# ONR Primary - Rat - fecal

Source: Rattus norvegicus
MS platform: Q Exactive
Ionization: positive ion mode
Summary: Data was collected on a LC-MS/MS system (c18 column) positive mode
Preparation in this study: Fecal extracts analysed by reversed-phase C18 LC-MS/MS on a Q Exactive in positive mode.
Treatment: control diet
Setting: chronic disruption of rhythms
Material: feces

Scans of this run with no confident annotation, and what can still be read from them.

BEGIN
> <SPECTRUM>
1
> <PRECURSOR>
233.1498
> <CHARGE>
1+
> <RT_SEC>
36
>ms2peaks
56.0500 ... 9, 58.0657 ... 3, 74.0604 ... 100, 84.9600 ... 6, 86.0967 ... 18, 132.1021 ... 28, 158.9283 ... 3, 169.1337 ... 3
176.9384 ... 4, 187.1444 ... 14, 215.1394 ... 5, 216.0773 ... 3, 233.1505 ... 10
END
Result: Losses from the precursor: CH2O2 to 187.1444. Assigned ions: 132.1021 C6H14NO2+, 86.0967 C5H12N+, 74.0604 C3H8NO+. Ion C10H21N2O4+, likely [M+H]+ of C10H20N2O4; structure open. Class: Carboxylic acids and derivatives. (p = 0.99).
Structure candidates for C10H20N2O4 [M+H]+, most likely first: Threonylleucine, CC(C)CC(NC(=O)C(N)C(C)O)C(=O)O 30% | Thr-Ile, CCC(C)C(NC(=O)C(N)C(C)O)C(=O)O 10% | not listed 60%

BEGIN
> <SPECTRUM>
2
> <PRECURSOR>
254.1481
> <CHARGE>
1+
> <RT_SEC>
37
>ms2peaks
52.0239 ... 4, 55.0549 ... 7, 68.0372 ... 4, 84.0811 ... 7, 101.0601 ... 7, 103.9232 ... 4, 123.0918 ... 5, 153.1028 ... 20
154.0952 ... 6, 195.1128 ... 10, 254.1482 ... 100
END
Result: By mass alone: 123.0918 C7H11N2+, 101.0601 C5H9O2+, 84.0811 C5H10N+, 55.0549 C4H7+.

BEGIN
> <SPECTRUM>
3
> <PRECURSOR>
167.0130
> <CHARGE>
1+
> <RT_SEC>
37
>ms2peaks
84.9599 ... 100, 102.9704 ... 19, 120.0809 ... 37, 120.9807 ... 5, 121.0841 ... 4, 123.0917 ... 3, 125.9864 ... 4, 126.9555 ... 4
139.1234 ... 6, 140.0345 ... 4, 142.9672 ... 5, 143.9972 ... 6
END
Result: Reads as calcium adduct ion (CaC5H7N2O2+). (p = 0.86)
